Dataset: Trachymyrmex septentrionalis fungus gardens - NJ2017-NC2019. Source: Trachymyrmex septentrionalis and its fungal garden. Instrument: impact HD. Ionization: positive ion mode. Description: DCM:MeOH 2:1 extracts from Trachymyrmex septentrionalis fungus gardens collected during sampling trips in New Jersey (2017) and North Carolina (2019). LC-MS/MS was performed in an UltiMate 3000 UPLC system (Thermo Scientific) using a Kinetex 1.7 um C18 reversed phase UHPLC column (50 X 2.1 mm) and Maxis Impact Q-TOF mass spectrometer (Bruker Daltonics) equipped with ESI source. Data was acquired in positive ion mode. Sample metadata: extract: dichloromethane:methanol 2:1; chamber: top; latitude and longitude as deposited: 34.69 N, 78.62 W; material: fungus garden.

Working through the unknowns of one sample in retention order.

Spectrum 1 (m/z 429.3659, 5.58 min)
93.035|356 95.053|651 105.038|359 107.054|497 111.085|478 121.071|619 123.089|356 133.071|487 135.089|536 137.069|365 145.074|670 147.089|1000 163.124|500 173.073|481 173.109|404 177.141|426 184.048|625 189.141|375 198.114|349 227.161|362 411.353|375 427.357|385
Unknown.

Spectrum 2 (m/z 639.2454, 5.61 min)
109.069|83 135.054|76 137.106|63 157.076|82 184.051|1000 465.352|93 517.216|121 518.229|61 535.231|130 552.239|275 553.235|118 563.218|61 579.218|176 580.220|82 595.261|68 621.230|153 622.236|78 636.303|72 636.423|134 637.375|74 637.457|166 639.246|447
Tentative composition C35H35N4O8+. This scan alone may not settle the call.
Peak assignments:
  157.076 C10H9N2+
  184.051 C10H6N3O+
  518.229 C29H32N3O6+
  552.239 C34H34NO6+ loss of CHN3O2
  553.235 C33H33N2O6+ loss of C2H2N2O2
  563.218 C34H31N2O6+ loss of CH4N2O2
  639.246 C35H35N4O8+ (precursor)

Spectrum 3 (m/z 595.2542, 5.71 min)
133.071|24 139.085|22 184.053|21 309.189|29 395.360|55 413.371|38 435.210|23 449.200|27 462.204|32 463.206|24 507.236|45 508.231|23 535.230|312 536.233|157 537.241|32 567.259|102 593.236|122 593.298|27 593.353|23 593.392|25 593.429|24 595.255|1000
Precursor loses CO to 567.259.

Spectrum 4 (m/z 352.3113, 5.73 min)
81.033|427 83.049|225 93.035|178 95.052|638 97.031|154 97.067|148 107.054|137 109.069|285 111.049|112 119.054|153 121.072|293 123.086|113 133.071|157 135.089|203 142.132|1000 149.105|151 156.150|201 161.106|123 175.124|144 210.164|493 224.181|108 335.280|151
By mass alone: 83.049 C5H7O+.

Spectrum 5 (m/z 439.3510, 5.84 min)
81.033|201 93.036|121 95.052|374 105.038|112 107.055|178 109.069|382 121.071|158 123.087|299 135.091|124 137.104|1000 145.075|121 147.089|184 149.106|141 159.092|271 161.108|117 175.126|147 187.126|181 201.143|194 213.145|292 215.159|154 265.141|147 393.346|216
By mass alone: 161.108 C10H13N2+, 159.092 C10H11N2+. Possible markers: 159.092 (tryptophan immonium).

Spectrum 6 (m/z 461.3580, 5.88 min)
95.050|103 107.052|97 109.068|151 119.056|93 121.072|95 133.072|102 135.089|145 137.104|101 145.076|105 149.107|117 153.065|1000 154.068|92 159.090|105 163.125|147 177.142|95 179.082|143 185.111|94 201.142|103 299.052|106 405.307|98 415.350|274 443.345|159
Precursor loses H2O to 443.345. By mass alone: 145.076 C9H9N2+.

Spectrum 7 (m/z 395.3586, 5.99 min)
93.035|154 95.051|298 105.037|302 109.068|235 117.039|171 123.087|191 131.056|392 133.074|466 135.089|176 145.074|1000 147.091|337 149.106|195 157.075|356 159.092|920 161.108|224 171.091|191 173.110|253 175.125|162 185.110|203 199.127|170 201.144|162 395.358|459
By mass alone: 161.108 C10H13N2+, 159.092 C10H11N2+, 147.091 C9H11N2+. Possible markers: 159.092 (tryptophan immonium).

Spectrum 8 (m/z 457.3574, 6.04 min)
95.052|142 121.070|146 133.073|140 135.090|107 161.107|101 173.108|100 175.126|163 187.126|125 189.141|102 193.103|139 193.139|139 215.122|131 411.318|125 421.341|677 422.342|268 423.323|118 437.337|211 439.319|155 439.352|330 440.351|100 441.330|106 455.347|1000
By mass alone: 173.108 C11H13N2+.

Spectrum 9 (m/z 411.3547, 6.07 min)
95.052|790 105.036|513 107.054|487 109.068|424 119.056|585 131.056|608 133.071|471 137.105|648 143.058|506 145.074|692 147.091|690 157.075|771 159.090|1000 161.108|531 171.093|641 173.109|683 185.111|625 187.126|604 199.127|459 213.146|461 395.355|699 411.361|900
No confident match or formula.

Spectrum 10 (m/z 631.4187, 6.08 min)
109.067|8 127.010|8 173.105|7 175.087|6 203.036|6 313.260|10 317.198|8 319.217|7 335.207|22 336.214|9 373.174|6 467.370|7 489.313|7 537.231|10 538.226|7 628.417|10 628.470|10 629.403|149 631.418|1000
Tentative composition C35H60NaO8+. This scan alone may not settle the call.

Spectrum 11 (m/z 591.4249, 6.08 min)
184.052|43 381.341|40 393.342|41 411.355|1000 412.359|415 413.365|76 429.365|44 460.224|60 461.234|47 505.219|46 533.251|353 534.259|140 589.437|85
Tentative composition C35H59O7+. This scan alone may not settle the call. Much of the strong signal is not assigned to this ion.

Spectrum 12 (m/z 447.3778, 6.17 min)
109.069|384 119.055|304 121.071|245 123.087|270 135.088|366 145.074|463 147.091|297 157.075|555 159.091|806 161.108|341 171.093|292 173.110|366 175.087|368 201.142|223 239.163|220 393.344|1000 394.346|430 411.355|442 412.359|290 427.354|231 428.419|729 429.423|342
Precursor loses 2 H2O to 411.355, 3 H2O to 393.344. By mass alone: 159.091 C10H11N2+. Possible markers: 159.091 (tryptophan immonium).

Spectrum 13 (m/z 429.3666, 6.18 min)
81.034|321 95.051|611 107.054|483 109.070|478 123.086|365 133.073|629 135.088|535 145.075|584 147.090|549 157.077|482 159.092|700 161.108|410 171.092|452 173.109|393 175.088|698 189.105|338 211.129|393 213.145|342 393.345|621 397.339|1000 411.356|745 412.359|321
Precursor loses H2O to 411.356, CH4O to 397.339, 2 H2O to 393.345. By mass alone: 161.108 C10H13N2+, 159.092 C10H11N2+, 81.034 C5H5O+. Possible markers: 159.092 (tryptophan immonium).

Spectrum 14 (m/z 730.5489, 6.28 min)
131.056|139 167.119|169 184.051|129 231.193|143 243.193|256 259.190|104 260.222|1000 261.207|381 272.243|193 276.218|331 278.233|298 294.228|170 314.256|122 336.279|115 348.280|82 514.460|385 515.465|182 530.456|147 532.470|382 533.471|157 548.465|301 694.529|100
A weak lead: HexCer 34:2;O4, C40H75NO10, [M+H]+. This scan alone may not settle the call.
Peak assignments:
  259.190 C14H27O4+
  260.222 C14H30NO3+
  261.207 C14H29O4+
  278.233 C14H32NO4+
  294.228 C14H32NO5+

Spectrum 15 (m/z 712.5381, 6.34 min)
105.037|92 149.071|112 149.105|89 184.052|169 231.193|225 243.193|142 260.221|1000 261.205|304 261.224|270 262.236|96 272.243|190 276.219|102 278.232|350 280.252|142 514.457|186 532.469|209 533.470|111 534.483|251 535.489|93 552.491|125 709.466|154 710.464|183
Tentative composition C40H74NO9+. This scan alone may not settle the call.

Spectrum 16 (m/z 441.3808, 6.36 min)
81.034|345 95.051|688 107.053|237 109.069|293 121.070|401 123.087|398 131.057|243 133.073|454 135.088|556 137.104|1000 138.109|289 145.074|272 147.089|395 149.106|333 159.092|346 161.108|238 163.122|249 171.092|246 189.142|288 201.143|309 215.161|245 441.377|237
By mass alone: 159.092 C10H11N2+, 81.034 C5H5O+. Possible markers: 159.092 (tryptophan immonium).

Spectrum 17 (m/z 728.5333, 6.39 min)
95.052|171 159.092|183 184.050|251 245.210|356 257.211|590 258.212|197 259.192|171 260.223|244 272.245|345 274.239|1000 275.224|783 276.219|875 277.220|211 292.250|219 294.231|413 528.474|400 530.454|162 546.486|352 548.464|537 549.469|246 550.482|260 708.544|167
No annotation.

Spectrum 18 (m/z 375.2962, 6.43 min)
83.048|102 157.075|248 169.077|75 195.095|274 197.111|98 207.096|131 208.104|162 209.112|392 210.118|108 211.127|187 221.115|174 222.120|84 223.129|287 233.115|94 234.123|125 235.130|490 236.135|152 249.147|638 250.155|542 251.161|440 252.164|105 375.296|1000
No confident match or formula.

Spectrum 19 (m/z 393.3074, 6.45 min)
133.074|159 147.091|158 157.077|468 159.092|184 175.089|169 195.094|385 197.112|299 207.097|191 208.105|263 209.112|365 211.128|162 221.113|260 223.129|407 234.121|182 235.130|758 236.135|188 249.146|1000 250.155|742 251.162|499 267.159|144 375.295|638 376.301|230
Precursor loses H2O to 375.295.

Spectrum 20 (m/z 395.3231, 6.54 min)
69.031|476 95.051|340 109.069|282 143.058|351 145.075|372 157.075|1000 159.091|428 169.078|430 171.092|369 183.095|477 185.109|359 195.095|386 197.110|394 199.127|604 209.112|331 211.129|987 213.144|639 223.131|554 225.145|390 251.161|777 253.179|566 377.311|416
By mass alone: 171.092 C11H11N2+.

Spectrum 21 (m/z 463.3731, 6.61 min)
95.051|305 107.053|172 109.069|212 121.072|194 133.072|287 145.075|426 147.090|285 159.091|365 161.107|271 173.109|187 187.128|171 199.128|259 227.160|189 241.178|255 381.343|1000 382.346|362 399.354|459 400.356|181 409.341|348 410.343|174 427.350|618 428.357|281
Precursor loses 3 H2O to 409.341. By mass alone: 161.107 C10H13N2+, 159.091 C10H11N2+. Possible markers: 159.091 (tryptophan immonium).

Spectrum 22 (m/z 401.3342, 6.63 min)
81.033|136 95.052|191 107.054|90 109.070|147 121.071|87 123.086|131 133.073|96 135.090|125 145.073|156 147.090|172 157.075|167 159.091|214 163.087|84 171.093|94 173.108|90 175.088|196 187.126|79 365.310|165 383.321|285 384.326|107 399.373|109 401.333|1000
By mass alone: 81.033 C5H5O+.
